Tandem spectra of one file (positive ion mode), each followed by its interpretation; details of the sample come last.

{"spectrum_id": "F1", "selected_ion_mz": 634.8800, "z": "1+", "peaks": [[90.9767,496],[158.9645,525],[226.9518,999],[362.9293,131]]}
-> Reads as inorganic or metal-containing ion. (p = 0.80). Retention time: 7.2 min.

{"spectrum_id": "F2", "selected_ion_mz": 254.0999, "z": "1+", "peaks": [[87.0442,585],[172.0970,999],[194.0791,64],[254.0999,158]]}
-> [M+Na]+ of C10H17NO5; best candidate, uncertain: 2-[acetyl(2-acetyloxyethyl)amino]ethyl acetate, CC(=O)OCCN(CCOC(C)=O)C(C)=O. Class: Carboxylic acids and derivatives. (p = 0.65). Retention time: 7.2 min.
Ranked candidates for C10H17NO5 [M+Na]+: 2-[acetyl(2-acetyloxyethyl)amino]ethyl acetate, CC(=O)OCCN(CCOC(C)=O)C(C)=O 65%; other 35%
Annotated peaks: 87.0442 C4H7O2+; 172.0970 C8H14NO3+; 194.0791 C8H13NNaO3+; 254.0999 C10H17NNaO5+ precursor

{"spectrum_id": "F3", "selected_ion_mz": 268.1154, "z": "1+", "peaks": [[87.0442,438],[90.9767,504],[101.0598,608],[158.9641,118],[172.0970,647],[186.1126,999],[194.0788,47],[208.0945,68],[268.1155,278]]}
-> Tentative formulas, best first: C11H19NNaO5+, score 0.14. Retention time: 7.2 min.

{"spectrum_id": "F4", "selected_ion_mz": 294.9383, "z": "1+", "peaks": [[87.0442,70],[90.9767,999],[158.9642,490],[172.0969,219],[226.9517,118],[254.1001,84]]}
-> Reads as inorganic or metal-containing ion. (p = 0.80). Retention time: 7.2 min.

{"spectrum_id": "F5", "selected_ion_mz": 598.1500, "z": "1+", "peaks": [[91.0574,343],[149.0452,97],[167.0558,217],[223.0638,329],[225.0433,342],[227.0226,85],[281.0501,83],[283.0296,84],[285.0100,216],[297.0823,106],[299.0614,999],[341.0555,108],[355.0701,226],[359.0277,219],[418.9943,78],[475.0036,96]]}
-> Reads as siloxane background ion. (p = 0.95). Retention time: 7.3 min.

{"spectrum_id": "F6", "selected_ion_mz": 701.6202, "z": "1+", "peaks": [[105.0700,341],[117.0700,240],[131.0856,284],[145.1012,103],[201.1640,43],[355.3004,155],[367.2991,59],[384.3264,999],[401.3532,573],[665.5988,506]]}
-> Tentatively CCCCCCC(O)CCCCCCCCCCC(=O)NCc1cccc(CNC(=O)CCCCCCCCCCC(O)CCCCCC)c1 or a related isomer (C44H80N2O4, [M+H]+). Class: Fatty Acyls. (p = 0.53). Retention time: 7.3 min.
Ranked candidates for C44H80N2O4 [M+H]+: CCCCCCC(O)CCCCCCCCCCC(=O)NCc1cccc(CNC(=O)CCCCCCCCCCC(O)CCCCCC)c1 53%; other 47%
Annotated peaks: 105.0700 C8H9+; 117.0700 C9H9+; 131.0856 C10H11+; 145.1012 C11H13+; 201.1640 C15H21+; 355.3004 C25H39O+; 367.2991 C26H39O+; 384.3264 C26H42NO+; 401.3532 C26H45N2O+; 665.5988 C44H77N2O2+

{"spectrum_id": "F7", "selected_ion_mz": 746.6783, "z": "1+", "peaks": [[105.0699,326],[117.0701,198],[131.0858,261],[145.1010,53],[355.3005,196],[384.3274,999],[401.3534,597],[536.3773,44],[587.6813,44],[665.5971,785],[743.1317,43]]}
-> Tentative formulas, best first: C44H93NO5P+, score 0.34. Retention time: 7.3 min.

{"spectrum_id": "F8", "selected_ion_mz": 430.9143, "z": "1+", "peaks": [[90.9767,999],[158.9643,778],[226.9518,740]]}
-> Reads as salt cluster ion (C6H6O12Na7+). (p = 0.84). Retention time: 7.3 min.

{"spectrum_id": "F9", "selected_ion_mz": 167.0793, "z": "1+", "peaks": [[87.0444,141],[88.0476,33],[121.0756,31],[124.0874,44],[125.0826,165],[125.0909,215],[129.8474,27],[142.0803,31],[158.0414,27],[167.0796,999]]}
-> No annotation. Retention time: 7.4 min.

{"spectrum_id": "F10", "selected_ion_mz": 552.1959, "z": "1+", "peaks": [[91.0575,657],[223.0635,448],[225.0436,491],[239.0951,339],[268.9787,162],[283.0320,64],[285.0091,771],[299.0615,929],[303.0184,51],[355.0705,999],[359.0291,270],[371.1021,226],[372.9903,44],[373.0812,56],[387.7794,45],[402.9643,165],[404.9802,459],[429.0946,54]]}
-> Reads as siloxane background ion. (p = 0.95). Retention time: 7.4 min.

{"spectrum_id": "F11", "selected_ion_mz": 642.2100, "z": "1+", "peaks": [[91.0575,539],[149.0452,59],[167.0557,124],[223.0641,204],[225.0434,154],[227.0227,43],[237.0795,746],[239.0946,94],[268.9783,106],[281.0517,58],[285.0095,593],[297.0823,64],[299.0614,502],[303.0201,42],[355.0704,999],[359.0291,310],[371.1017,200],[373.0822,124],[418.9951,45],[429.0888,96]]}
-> Reads as siloxane background ion. (p = 0.95). Retention time: 7.4 min.

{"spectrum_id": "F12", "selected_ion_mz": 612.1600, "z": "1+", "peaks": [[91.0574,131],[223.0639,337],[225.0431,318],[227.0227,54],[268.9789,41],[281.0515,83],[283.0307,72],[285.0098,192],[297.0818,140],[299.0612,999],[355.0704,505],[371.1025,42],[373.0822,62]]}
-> Reads as siloxane background ion. (p = 0.95). Retention time: 7.4 min.

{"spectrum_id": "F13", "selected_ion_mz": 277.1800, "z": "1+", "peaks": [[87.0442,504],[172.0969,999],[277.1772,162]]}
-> Unassigned. Retention time: 7.5 min.

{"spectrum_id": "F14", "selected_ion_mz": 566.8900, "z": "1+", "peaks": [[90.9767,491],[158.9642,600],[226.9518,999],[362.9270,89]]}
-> Reads as inorganic or metal-containing ion. (p = 0.80). Retention time: 7.6 min.

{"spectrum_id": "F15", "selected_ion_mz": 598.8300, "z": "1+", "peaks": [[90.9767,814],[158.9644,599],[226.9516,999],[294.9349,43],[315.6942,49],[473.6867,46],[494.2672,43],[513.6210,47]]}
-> Reads as inorganic or metal-containing ion. (p = 0.80). Retention time: 7.6 min.

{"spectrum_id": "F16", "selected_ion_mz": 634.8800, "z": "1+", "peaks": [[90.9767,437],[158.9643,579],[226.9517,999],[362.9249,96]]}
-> Reads as inorganic or metal-containing ion. (p = 0.80). Retention time: 7.6 min.

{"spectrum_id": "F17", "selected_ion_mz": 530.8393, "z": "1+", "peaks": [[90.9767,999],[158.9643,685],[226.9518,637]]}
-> Reads as salt cluster ion (C5H9O12Cl2Na7K+). (p = 0.85). Retention time: 7.6 min.

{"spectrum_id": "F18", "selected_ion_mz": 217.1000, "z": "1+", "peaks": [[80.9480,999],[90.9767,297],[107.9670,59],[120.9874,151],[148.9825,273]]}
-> Reads as inorganic or metal-containing ion. (p = 0.80). Retention time: 7.6 min.

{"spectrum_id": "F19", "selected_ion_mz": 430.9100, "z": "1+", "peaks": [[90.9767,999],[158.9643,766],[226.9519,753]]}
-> Reads as inorganic or metal-containing ion. (p = 0.80). Retention time: 7.7 min.

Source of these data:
MS platform: Q Exactive
Run type: blank
Title: Coral reef DOM - REACTOME Hawaii 2017
Keywords: Coral, Incubation, Marine DOM
Accession: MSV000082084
